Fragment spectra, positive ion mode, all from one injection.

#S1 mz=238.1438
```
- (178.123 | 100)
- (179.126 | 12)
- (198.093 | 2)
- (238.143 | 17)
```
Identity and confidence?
Ion C13H20NO3+, likely [M+H]+ of C13H19NO3; structure open. Confidence 0.83. It comes off at 294 s.
Peak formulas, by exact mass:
m/z 178.123 C11H16NO+ (loss of C2H4O2)
m/z 238.143 C13H20NO3+ precursor

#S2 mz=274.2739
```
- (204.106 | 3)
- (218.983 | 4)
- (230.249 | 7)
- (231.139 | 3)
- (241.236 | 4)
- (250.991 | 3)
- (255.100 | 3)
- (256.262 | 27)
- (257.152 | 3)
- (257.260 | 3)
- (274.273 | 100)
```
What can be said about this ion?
Ion formula C16H36NO2+; adduct and structure open. It comes off at 318 s.

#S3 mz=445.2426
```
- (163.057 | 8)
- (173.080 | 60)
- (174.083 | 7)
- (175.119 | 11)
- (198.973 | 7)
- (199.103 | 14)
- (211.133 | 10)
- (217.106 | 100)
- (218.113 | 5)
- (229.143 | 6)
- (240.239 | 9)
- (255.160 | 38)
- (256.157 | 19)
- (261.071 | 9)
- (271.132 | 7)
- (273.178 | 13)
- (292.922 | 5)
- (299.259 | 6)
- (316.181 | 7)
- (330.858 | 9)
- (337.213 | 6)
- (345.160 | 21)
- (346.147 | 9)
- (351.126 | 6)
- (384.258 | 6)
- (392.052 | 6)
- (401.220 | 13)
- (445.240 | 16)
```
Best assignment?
Best ion formula, uncertain: C22H37O9+. This ion alone may not settle the call. Confidence 0.72. It comes off at 349 s.
Peak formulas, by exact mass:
m/z 173.080 C8H13O4+
m/z 211.133 C12H19O3+
m/z 217.106 C10H17O5+
m/z 229.143 C12H21O4+
m/z 299.259 C18H35O3+
m/z 445.240 C22H37O9+ precursor

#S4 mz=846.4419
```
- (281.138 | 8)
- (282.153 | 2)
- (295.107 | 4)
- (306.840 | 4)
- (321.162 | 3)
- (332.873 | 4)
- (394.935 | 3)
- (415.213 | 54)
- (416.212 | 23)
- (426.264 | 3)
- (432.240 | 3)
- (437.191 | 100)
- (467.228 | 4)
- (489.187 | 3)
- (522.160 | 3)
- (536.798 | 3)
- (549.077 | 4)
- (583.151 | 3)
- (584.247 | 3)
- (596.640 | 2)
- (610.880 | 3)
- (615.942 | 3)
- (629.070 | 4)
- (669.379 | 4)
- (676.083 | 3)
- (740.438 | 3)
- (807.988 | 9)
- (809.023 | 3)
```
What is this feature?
Best ion formula, uncertain: C48H64NO12+. This ion alone may not settle the call. Confidence 0.76. It comes off at 350 s.
Peak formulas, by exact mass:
m/z 281.138 C15H21O5+
m/z 415.213 C24H31O6+
m/z 416.212 C16H34NO11+
m/z 437.191 C33H25O+
m/z 669.379 C42H53O7+

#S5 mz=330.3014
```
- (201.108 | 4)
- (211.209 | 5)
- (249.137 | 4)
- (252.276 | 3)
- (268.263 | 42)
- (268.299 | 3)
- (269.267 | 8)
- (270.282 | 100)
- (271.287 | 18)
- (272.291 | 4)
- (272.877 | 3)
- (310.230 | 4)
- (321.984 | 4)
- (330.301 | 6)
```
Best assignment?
Best ion formula, uncertain: C19H40NO3+. Some main peaks are unassigned, so the spectrum may be mixed. It comes off at 367 s.

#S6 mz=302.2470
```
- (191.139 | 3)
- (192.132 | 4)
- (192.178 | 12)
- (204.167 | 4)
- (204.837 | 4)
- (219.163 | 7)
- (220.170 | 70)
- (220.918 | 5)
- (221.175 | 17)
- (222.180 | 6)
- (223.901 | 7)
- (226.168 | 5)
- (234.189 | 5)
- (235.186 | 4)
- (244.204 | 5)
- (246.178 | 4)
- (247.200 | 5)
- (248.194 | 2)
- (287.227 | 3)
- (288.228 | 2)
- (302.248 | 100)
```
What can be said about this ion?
Ion C20H32NO+, likely [M+H]+ of C20H31NO; structure open. Confidence 0.72. It comes off at 386 s.
Peak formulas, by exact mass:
m/z 220.170 C14H22NO+ (loss of C6H10)
m/z 302.248 C20H32NO+ precursor

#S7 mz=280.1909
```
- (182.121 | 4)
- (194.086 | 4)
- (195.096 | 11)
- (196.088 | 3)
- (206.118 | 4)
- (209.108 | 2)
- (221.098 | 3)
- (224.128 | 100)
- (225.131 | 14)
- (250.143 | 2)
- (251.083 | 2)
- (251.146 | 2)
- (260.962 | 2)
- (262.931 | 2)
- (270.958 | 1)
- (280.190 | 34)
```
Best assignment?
Ion C16H26NO3+, likely [M+H]+ of C16H25NO3; structure open. This scan alone may not settle the call. Confidence 0.72. It comes off at 387 s.
Peak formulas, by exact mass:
m/z 224.128 C12H18NO3+ (loss of C4H8)
m/z 280.190 C16H26NO3+ precursor

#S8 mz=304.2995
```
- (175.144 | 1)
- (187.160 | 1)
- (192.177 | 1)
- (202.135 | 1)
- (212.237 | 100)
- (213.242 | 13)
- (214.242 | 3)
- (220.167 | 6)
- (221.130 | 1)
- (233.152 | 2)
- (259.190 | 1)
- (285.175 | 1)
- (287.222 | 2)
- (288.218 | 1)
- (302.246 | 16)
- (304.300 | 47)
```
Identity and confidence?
Ion formula C21H38N+; adduct and structure open. This scan alone may not settle the call. Confidence 0.98. It comes off at 390 s.
Peak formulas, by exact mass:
m/z 212.237 C14H30N+ (loss of C7H8)
m/z 304.300 C21H38N+ precursor

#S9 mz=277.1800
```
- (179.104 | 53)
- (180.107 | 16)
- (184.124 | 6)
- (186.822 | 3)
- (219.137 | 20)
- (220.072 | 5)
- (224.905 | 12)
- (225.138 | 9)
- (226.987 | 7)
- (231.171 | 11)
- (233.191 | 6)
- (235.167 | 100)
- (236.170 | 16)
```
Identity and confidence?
Ion formula C17H25O3+; adduct and structure open. This scan alone may not settle the call. It comes off at 408 s.

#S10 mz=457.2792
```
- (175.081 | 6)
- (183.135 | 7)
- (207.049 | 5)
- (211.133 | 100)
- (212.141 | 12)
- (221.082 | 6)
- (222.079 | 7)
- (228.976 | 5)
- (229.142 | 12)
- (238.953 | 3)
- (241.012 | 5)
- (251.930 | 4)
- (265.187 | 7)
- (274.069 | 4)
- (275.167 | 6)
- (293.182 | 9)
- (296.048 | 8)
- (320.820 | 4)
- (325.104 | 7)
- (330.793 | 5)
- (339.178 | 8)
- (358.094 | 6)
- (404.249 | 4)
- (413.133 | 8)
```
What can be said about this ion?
Best ion formula, uncertain: C24H41O8+. Confidence 0.81. It comes off at 408 s.
Peak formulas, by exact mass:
m/z 207.049 C7H11O7+
m/z 211.133 C12H19O3+
m/z 229.142 C12H21O4+

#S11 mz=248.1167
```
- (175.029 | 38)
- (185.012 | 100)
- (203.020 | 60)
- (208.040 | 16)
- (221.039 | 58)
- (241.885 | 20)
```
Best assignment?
Best ion formula, uncertain: C10H19ClN3O2+. This scan alone may not settle the call. Some main peaks are unassigned, so the spectrum may be mixed. It comes off at 410 s.

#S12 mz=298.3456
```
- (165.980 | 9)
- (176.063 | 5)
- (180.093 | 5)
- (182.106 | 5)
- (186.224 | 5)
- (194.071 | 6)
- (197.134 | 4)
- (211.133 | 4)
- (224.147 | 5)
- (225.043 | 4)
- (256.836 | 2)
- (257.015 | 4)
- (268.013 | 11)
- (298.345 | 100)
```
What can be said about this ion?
Ion formula C20H44N+; adduct and structure open. This scan alone may not settle the call. It comes off at 417 s.

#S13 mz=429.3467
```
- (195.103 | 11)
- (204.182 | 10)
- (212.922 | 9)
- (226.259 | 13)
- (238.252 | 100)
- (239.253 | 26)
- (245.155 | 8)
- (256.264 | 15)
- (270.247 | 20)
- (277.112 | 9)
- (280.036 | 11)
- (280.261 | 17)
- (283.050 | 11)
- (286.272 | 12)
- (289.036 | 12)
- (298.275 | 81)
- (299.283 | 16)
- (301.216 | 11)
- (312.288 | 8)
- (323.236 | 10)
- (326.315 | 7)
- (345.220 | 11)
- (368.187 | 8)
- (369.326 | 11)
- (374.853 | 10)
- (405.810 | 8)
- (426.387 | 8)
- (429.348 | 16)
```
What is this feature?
Best ion formula, uncertain: C27H45N2O2+. Confidence 0.86. It comes off at 421 s.
Peak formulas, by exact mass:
m/z 238.252 C16H32N+
m/z 256.264 C16H34NO+
m/z 286.272 C17H36NO2+
m/z 298.275 C18H36NO2+
m/z 301.216 C20H29O2+
m/z 312.288 C19H38NO2+
m/z 369.326 C25H41N2+ (loss of C2H4O2)
m/z 429.348 C27H45N2O2+ precursor

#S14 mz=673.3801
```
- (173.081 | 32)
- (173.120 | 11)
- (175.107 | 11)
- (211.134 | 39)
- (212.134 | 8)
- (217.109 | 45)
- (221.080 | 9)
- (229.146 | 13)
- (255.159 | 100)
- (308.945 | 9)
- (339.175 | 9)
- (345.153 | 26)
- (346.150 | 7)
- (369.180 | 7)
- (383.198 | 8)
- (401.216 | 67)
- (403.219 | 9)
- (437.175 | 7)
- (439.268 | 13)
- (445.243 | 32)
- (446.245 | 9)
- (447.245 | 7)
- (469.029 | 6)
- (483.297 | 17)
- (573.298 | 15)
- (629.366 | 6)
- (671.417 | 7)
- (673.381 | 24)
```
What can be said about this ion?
Best ion formula, uncertain: C34H57O13+. This ion alone may not settle the call. Confidence 0.84. It comes off at 428 s.
Peak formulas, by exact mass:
m/z 173.081 C8H13O4+
m/z 221.080 C12H13O4+
m/z 255.159 C14H23O4+
m/z 339.175 C25H23O+
m/z 345.153 C16H25O8+
m/z 401.216 C20H33O8+
m/z 439.268 C24H39O7+
m/z 445.243 C22H37O9+
m/z 483.297 C26H43O8+
m/z 673.381 C34H57O13+ precursor

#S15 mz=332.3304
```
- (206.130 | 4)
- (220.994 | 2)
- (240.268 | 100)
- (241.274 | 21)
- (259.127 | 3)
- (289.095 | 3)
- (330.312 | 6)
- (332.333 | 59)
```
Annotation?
Tentative formulas, best first: C23H42N+ 0.26. It comes off at 431 s.

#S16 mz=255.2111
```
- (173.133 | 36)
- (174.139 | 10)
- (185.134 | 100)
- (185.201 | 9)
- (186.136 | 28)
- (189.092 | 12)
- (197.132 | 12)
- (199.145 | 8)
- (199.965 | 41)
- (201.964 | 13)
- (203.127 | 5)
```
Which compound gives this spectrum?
Best ion formula, uncertain: C19H27+. May be an in-source fragment. It comes off at 432 s.

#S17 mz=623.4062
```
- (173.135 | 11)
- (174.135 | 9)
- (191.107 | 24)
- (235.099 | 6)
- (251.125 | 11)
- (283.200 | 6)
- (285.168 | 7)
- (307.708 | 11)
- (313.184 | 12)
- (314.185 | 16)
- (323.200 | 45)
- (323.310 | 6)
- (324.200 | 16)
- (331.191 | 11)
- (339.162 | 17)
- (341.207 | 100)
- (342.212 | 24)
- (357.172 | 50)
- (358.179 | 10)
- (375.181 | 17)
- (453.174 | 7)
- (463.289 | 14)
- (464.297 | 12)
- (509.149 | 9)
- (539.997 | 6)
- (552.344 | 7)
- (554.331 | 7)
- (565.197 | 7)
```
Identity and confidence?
Ion formula C40H56NaO4+; adduct and structure open. This scan alone may not settle the call. It comes off at 434 s.

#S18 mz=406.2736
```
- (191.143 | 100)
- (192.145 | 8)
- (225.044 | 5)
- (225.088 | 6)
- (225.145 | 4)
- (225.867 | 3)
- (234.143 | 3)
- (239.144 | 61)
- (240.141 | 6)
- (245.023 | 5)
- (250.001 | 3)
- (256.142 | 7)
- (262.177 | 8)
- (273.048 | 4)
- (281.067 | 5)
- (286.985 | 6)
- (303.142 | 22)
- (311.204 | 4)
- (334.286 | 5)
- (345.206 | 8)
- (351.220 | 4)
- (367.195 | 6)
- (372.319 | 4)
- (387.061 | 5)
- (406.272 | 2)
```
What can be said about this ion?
Best ion formula, uncertain: C27H36NO2+. This scan alone may not settle the call. Confidence 0.71. It comes off at 444 s.
Peak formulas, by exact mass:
m/z 191.143 C13H19O+
m/z 239.144 C17H19O+
m/z 406.272 C27H36NO2+ precursor

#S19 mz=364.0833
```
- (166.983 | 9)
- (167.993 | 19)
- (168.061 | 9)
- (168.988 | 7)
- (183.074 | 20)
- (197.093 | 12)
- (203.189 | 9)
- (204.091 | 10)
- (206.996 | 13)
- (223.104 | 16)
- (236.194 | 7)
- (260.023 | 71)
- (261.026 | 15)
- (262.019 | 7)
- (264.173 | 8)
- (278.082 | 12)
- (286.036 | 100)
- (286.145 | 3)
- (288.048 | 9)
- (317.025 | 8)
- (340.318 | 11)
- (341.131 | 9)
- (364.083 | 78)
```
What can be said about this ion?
Losses from the precursor: C6H6 to 286.036, C3H2O3 to 278.082. It comes off at 444 s.

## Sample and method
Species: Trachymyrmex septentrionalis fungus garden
Mass spectrometer: maXis
Study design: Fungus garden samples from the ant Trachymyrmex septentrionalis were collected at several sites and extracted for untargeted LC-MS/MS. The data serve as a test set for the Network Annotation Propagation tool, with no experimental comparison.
Extract: dichloromethane/methanol
Method: C18 reversed phase, ESI, maXis Q-TOF
Material: fungus garden
Study: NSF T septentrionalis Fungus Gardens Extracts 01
